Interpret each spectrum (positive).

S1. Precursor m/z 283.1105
medium [10-30%]	84.9598 185.0715 [C11H9N2O+ (loss of C5H6O2)] 211.1236 [C14H15N2+ (loss of C2O3)] 235.0860 [C15H11N2O+ (loss of CH4O2)] 241.0964 265.0980 [C16H13N2O2+ (loss of H2O)]
strong [30-70%]	87.0999 120.0806 [C8H10N+] 121.0843 211.0866 [C13H11N2O+ (loss of C3H4O2)] 239.0824 [C14H11N2O2+ (loss of C2H4O)] 247.0865 [C16H11N2O+ (loss of 2 H2O)]
very strong [70-100%]	86.0964 283.1079 [C16H15N2O3+ precursor]
Interpretation: Composition C16H15N2O3+; not identified further. Elutes at 915 s.

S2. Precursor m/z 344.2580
weak [0-10%]	69.0698 70.0650 [C4H8N+] 87.0999 132.1021 183.1494 186.1686 199.1809 213.1602 [C11H21N2O2+]
medium [10-30%]	185.1650 [C10H21N2O+] 231.1707 [C11H23N2O3+]
strong [30-70%]	72.0807 [C4H10N+]
very strong [70-100%]	86.0964 [C5H12N+]
Interpretation: Tentatively Val-Leu-Ile, CCC(C)C(NC(=O)C(CC(C)C)NC(=O)C(N)C(C)C)C(=O)O or a related isomer (C17H33N3O4, [M+H]+). Class: Polypeptides. Elutes at 906 s.
Structure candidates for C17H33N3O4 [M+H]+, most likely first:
- 0.06 Val-Ile-Ile, CCC(C)C(NC(=O)C(NC(=O)C(N)C(C)C)C(C)CC)C(=O)O
- 0.04 Val-Ile-Leu, CCC(C)C(NC(=O)C(N)C(C)C)C(=O)NC(CC(C)C)C(=O)O
- 0.03 Val-Leu-Ile, CCC(C)C(NC(=O)C(CC(C)C)NC(=O)C(N)C(C)C)C(=O)O
- 0.87 none of these

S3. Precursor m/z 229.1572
weak [0-10%]	70.0651 [C4H8N+] 72.0805 [C4H10N+] 83.0492 [C5H7O+] 84.0445 [C4H6NO+] 85.0397 99.0918 [C5H11N2+] 101.0711 [C4H9N2O+] 110.0966 138.0917 [C8H12NO+ (loss of C3H9NO2)] 184.1170
medium [10-30%]	127.0864 [C6H11N2O+] 155.1183 [C8H15N2O+ (loss of C3H6O2)]
very strong [70-100%]	183.1131 [C9H15N2O2+ (loss of C2H6O)]
Interpretation: Ion C11H21N2O3+, likely [M+H]+ of C11H20N2O3; structure open. Elutes at 945 s.

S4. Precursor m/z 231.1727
weak [0-10%]	70.0651 [C4H8N+] 73.0841 132.1021 153.1026 [C8H13N2O+ (loss of C3H10O2)]
medium [10-30%]	86.0964 [C5H12N+] 125.0711 [C6H9N2O+] 182.1008
very strong [70-100%]	72.0807 [C4H10N+] 181.0974
Interpretation: Tentatively ValylIsoleucine, CCC(C)C(NC(=O)C(N)C(C)C)C(=O)O or a related isomer (C11H22N2O3, [M+H]+). Class: Carboxylic acids and derivatives. Elutes at 858 s.

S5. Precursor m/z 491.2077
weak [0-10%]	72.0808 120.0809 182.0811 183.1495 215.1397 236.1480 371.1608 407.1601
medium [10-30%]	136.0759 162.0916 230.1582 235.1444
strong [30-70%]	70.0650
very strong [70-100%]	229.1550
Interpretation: Ranked ion formulas (unconfirmed): C24H31N2O9+ (score 0.32, explains 88%); C25H35N2O4S2+ (score 0.17, explains 95%). By mass alone: 136.0759 C8H10NO+, 120.0809 C8H10N+, 70.0650 C4H8N+. Often a marker: 70.0650 (proline immonium); isomers are possible. Elutes at 918 s.

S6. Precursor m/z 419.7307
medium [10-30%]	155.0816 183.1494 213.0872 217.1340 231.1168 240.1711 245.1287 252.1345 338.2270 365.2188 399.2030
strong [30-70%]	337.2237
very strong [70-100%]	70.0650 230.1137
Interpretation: By mass alone: 155.0816 C7H11N2O2+, 70.0650 C4H8N+. Often a marker: 70.0650 (proline immonium); isomers are possible. Elutes at 897 s.

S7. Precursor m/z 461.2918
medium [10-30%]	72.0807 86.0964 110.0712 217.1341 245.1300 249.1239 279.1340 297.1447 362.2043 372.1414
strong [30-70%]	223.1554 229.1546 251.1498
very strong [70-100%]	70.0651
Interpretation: Ranked ion formulas (unconfirmed): C23H37N6O4+ (score 0.11, explains 86%). By mass alone: 110.0712 C5H8N3+, 86.0964 C5H12N+, 72.0807 C4H10N+, 70.0651 C4H8N+. Often a marker: 110.0712 (histidine immonium), 86.0964 (leucine or isoleucine immonium), 70.0651 (proline immonium); isomers are possible. Elutes at 947 s.

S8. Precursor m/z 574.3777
medium [10-30%]	86.0964 [C5H12N+] 198.1238 [C9H16N3O2+] 245.1288 [C14H17N2O2+] 328.2229 [C16H30N3O4+] 364.2352 [C18H30N5O3+]
strong [30-70%]	183.1501 [C10H19N2O+] 217.1337 [C13H17N2O+] 229.1550 [C11H21N2O3+] 391.1980 [C19H27N4O5+] 462.2326
very strong [70-100%]	70.0650 [C4H8N+] 211.1446 [C11H19N2O2+] 226.1192 [C10H16N3O3+] 251.1503 [C12H19N4O2+]
Interpretation: Tentative composition C29H48N7O5+. The call may need more than this one scan. Elutes at 936 s.

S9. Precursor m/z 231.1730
weak [0-10%]	70.0651 [C4H8N+] 73.0841 84.0444 87.0998 132.1021 153.1025 [C8H13N2O+ (loss of C3H10O2)] 158.0966
medium [10-30%]	125.0712 [C6H9N2O+] 182.1009
very strong [70-100%]	72.0807 [C4H10N+] 86.0964 [C5H12N+] 181.0975
Interpretation: Tentatively ValylIsoleucine, CCC(C)C(NC(=O)C(N)C(C)C)C(=O)O or a related isomer (C11H22N2O3, [M+H]+). Class: Carboxylic acids and derivatives. Elutes at 855 s.

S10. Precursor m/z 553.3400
weak [0-10%]	70.0650 [C4H8N+] 86.0965 195.1130 201.1429 228.1345 [C10H18N3O3+] 230.1582 325.1873 328.2139
medium [10-30%]	200.1396 [C9H18N3O2+] 327.2110
strong [30-70%]	229.1549 [C11H21N2O3+]
very strong [70-100%]	326.2077 [C16H28N3O4+]
Interpretation: Tentatively CCC(C)C(NC(=O)C(N)CC(N)=O)C(=O)N1CCCC1C(=O)N1CCCC1C(=O)NC(CC(C)C)C(=O)O or a related isomer (C26H44N6O7, [M+H]+). Elutes at 903 s.
Structure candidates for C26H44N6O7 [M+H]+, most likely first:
- 0.30 CCC(C)C(NC(=O)C(N)CC(N)=O)C(=O)N1CCCC1C(=O)N1CCCC1C(=O)NC(CC(C)C)C(=O)O
- 0.10 CCC(C)C(NC(=O)C1CCCN1C(=O)C1CCCN1C(=O)C(NC(=O)C(N)CC(N)=O)C(C)CC)C(=O)O (in silico)
- 0.60 none of these

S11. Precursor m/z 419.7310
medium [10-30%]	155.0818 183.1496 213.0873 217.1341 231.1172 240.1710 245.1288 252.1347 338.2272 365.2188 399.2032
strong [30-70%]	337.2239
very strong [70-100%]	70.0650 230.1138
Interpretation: By mass alone: 155.0818 C7H11N2O2+, 70.0650 C4H8N+. Often a marker: 70.0650 (proline immonium); isomers are possible. Elutes at 896 s.

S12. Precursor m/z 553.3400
weak [0-10%]	70.0649 [C4H8N+] 86.0964 126.0551 195.1130 228.1344 [C10H18N3O3+] 230.1581 325.1870 328.2137
medium [10-30%]	200.1397 [C9H18N3O2+] 327.2109
strong [30-70%]	229.1550 [C11H21N2O3+]
very strong [70-100%]	326.2078 [C16H28N3O4+]
Interpretation: Tentatively CCC(C)C(NC(=O)C(N)CC(N)=O)C(=O)N1CCCC1C(=O)N1CCCC1C(=O)NC(CC(C)C)C(=O)O or a related isomer (C26H44N6O7, [M+H]+). Elutes at 905 s.
Structure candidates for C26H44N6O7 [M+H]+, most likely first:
- 0.30 CCC(C)C(NC(=O)C(N)CC(N)=O)C(=O)N1CCCC1C(=O)N1CCCC1C(=O)NC(CC(C)C)C(=O)O
- 0.10 CCC(C)C(NC(=O)C1CCCN1C(=O)C1CCCN1C(=O)C(NC(=O)C(N)CC(N)=O)C(C)CC)C(=O)O (in silico)
- 0.60 none of these

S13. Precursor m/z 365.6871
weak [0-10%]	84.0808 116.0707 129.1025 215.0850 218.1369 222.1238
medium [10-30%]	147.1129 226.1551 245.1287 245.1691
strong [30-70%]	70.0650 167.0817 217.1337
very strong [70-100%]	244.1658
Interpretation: By mass alone: 147.1129 C6H15N2O2+, 129.1025 C6H13N2O+, 84.0808 C5H10N+, 70.0650 C4H8N+. Often a marker: 70.0650 (proline immonium); isomers are possible. Elutes at 901 s.

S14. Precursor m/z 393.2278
weak [0-10%]	70.0650 [C4H8N+] 115.0947 212.1281 [C11H18NO3+] 230.1391 [C11H20NO4+] 274.1844
medium [10-30%]	72.0807 [C4H10N+] 216.1233 [C10H18NO4+] 227.1758 [C12H23N2O2+] 231.1709 [C11H23N2O3+] 309.1814 [C16H25N2O4+ (loss of CH8O4)]
strong [30-70%]	86.0964 [C5H12N+] 128.1072 [C7H14NO+] 273.1814 [C13H25N2O4+]
very strong [70-100%]	114.0915 [C6H12NO+]
Interpretation: Ion C17H33N2O8+, likely [M+H]+ of C17H32N2O8; structure open. Class: Carboxylic acids and derivatives. Elutes at 867 s.

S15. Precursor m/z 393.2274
weak [0-10%]	85.0283 [C4H5O2+] 129.1103 212.1284 [C11H18NO3+] 274.1841
medium [10-30%]	72.0807 [C4H10N+] 216.1232 [C10H18NO4+] 227.1759 [C12H23N2O2+] 230.1389 [C11H20NO4+] 231.1709 [C11H23N2O3+] 309.1810 [C16H25N2O4+ (loss of CH8O4)]
strong [30-70%]	86.0964 [C5H12N+] 114.0915 [C6H12NO+] 273.1812 [C13H25N2O4+]
very strong [70-100%]	128.1073 [C7H14NO+]
Interpretation: Ion C17H33N2O8+, likely [M+H]+ of C17H32N2O8; structure open. Class: Carboxylic acids and derivatives. Elutes at 869 s.

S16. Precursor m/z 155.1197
weak [0-10%]	81.0684 127.1234 [C7H15N2+ (loss of CO)]
medium [10-30%]	70.0656 [C4H8N+ (loss of C4H7NO)] 72.0443 [C3H6NO+ (loss of C5H9N)] 72.9863 97.0401 [C4H5N2O+ (loss of C4H10)] 99.0550 [C4H7N2O+ (loss of C4H8)] 113.0679 143.0734 153.1388
strong [30-70%]	86.0962 [C5H12N+ (loss of C3H3NO)] 155.1172 [C8H15N2O+ precursor]
very strong [70-100%]	112.0628 130.0651
Interpretation: Tentative composition C8H15N2O+. Elutes at 933 s.

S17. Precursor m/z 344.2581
weak [0-10%]	70.0650 [C4H8N+] 87.0999 132.1020 183.1492 [C10H19N2O+] 186.1683 199.1808 213.1599 [C11H21N2O2+]
medium [10-30%]	231.1705 [C11H23N2O3+]
strong [30-70%]	72.0807 [C4H10N+] 185.1650 [C10H21N2O+]
very strong [70-100%]	86.0963 [C5H12N+]
Interpretation: Tentatively Val-Leu-Ile, CCC(C)C(NC(=O)C(CC(C)C)NC(=O)C(N)C(C)C)C(=O)O or a related isomer (C17H33N3O4, [M+H]+). Class: Polypeptides. Elutes at 908 s.
Structure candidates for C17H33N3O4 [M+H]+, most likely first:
- 0.06 Val-Ile-Ile, CCC(C)C(NC(=O)C(NC(=O)C(N)C(C)C)C(C)CC)C(=O)O
- 0.04 Val-Ile-Leu, CCC(C)C(NC(=O)C(N)C(C)C)C(=O)NC(CC(C)C)C(=O)O
- 0.03 Val-Leu-Ile, CCC(C)C(NC(=O)C(CC(C)C)NC(=O)C(N)C(C)C)C(=O)O
- 0.87 none of these

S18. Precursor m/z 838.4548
weak [0-10%]	245.1282 [C14H17N2O2+] 440.2513 577.2993 581.3450 596.3293 610.3436
medium [10-30%]	230.1138 [C9H16N3O4+] 337.2235 366.2213 609.3400
strong [30-70%]	365.2186 595.3283 838.4464 [C41H60N9O10+ precursor]
very strong [70-100%]	594.3252 [C27H44N7O8+]
Interpretation: Tentatively CCC(C)C(NC(=O)C1CCCN1C(=O)CNC(=O)C1CCCN1C(=O)C(Cc1ccccc1)NC(=O)C1CCCN1)C(=O)N1CCCC1C(=O)NC(CC(N)=O)C(=O)O or a related isomer (C41H59N9O10, [M+H]+). Class: Peptidomimetics. Elutes at 937 s.
Structure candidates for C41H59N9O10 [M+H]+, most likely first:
- 0.43 CCC(C)C(NC(=O)C1CCCN1C(=O)CNC(=O)C1CCCN1C(=O)C(Cc1ccccc1)NC(=O)C1CCCN1)C(=O)N1CCCC1C(=O)NC(CC(N)=O)C(=O)O
- 0.05 CC(C)CC(NC(=O)C1CCCN1C(=O)CNC(=O)C1CCCN1C(=O)C(Cc1ccccc1)NC(=O)C1CCCN1)C(=O)N1CCCC1C(=O)NC(CC(N)=O)C(=O)O (in silico)
- 0.52 none of these

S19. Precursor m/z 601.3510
medium [10-30%]	211.1444 [C11H19N2O2+] 248.1493 [C11H22NO5+] 277.1662 [C14H21N4O2+] 337.1763 [C17H25N2O5+] 565.3239 [C28H45N4O8+ (loss of 2 H2O)]
strong [30-70%]	229.1551 [C11H21N2O3+] 230.1390 [C11H20NO4+] 261.1601 [C15H21N2O2+] 289.1550 [C16H21N2O3+] 291.1707 [C16H23N2O3+] 517.3027 547.3140 [C28H43N4O7+ (loss of 3 H2O)]
very strong [70-100%]	309.1816 [C16H25N2O4+] 326.2080 [C16H28N3O4+]
Interpretation: Ion C28H49N4O10+, likely [M+H]+ of C28H48N4O10; structure open. Elutes at 865 s.

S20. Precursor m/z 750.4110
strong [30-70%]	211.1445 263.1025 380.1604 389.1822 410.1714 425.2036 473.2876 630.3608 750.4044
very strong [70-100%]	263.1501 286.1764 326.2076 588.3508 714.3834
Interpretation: Losses from the precursor: 2 H2O to 714.3834, C6H10O5 to 588.3508. Elutes at 930 s.

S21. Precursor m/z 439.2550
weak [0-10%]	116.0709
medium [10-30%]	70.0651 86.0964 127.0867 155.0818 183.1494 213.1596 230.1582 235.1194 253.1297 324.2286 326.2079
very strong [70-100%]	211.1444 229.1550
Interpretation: By mass alone: 155.0818 C7H11N2O2+, 127.0867 C6H11N2O+, 116.0709 C5H10NO2+, 86.0964 C5H12N+, 70.0651 C4H8N+. Often a marker: 86.0964 (leucine or isoleucine immonium), 70.0651 (proline immonium); isomers are possible. Elutes at 925 s.

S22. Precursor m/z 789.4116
weak [0-10%]	343.1660 354.1536
medium [10-30%]	229.1550 [C11H21N2O3+] 232.1183 [C10H18NO5+] 335.1394 [C20H19N2O3+] 371.1602 [C20H23N2O5+] 384.2320 705.3611 735.3701 [C38H51N6O9+ (loss of 3 H2O)] 754.3853
strong [30-70%]	353.1499 357.2134 753.3814 [C38H53N6O10+ (loss of 2 H2O)]
very strong [70-100%]	383.2291
Interpretation: Ion C38H57N6O12+, likely [M+H]+ of C38H56N6O12; structure open. Elutes at 920 s.

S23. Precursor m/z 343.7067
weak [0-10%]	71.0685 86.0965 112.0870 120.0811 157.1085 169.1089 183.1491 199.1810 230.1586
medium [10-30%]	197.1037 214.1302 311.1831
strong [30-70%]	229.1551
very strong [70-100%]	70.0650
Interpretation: By mass alone: 86.0965 C5H12N+, 70.0650 C4H8N+. Often a marker: 70.0650 (proline immonium); isomers are possible. Elutes at 869 s.

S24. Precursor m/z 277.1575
weak [0-10%]	114.0915 119.0493 121.0650 121.0845 137.0792 171.1131 [C8H15N2O2+] 232.1336 249.1602
medium [10-30%]	86.0964 [C5H12N+] 107.0493 [C7H7O+] 204.1386 [C13H18NO+ (loss of C2H3NO2)]
strong [30-70%]	136.0759 [C8H10NO+]
very strong [70-100%]	120.0809 [C8H10N+]
Interpretation: Tentatively Cyclo(Tyr-Leu), CC(C)CC1NC(=O)C(Cc2ccc(O)cc2)NC1=O or a related isomer (C15H20N2O3, [M+H]+). Class: Carboxylic acids and derivatives. Elutes at 892 s.
Structure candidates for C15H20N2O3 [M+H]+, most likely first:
- 0.49 Cyclo(Tyr-Leu), CC(C)CC1NC(=O)C(Cc2ccc(O)cc2)NC1=O
- 0.09 CCC(C)C1NC(=O)C(Cc2ccc(O)cc2)NC1=O
- 0.42 none of these

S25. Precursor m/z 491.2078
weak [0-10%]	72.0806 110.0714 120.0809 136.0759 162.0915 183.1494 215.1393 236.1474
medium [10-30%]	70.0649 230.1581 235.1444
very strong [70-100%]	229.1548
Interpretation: By mass alone: 136.0759 C8H10NO+, 70.0649 C4H8N+. Often a marker: 70.0649 (proline immonium); isomers are possible. Elutes at 920 s.

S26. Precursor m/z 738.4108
medium [10-30%]	247.1559 [C13H19N4O+] 251.1505 [C12H19N4O2+] 349.1873 359.1719 395.1933 [C18H27N4O6+] 503.2984 587.3193 702.3829 [C34H52N7O9+ (loss of 2 H2O)]
strong [30-70%]	211.1445 [C11H19N2O2+] 275.1504 [C14H19N4O2+] 377.1824 618.3620
very strong [70-100%]	293.1613 [C14H21N4O3+] 326.2079
Interpretation: Ion C34H56N7O11+, likely [M+H]+ of C34H55N7O11; structure open. Elutes at 891 s.

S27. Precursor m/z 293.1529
weak [0-10%]	70.0651 86.0961 99.0442 136.0760 [C8H10NO+] 161.0714 [C9H9N2O+] 178.0739 [C9H10N2O2+•] 180.0850 191.0820 196.0363 247.1452 275.1398 [C15H19N2O3+ (loss of H2O)]
medium [10-30%]	195.0337
strong [30-70%]	179.0818 [C9H11N2O2+]
very strong [70-100%]	293.1500 [C15H21N2O4+ precursor]
Interpretation: Tentative composition C15H21N2O4+. Elutes at 872 s.

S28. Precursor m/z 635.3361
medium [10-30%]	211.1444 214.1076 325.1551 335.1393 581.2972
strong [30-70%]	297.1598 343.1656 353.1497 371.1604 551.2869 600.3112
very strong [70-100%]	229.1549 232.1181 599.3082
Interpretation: Losses from the precursor: 2 H2O to 599.3082, 3 H2O to 581.2972. Elutes at 929 s.

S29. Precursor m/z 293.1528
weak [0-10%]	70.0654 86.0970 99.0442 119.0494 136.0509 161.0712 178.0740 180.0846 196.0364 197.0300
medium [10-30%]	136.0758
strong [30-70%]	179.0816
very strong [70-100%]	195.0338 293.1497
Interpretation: Tentative composition C15H21N2O4+. Elutes at 876 s.

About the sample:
Instrument: maXis
Preparation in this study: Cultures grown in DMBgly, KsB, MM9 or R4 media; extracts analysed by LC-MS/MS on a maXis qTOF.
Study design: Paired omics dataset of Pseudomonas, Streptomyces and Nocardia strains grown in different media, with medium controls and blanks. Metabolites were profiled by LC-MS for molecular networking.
This injection: run type: medium control; medium: MM9
Dataset: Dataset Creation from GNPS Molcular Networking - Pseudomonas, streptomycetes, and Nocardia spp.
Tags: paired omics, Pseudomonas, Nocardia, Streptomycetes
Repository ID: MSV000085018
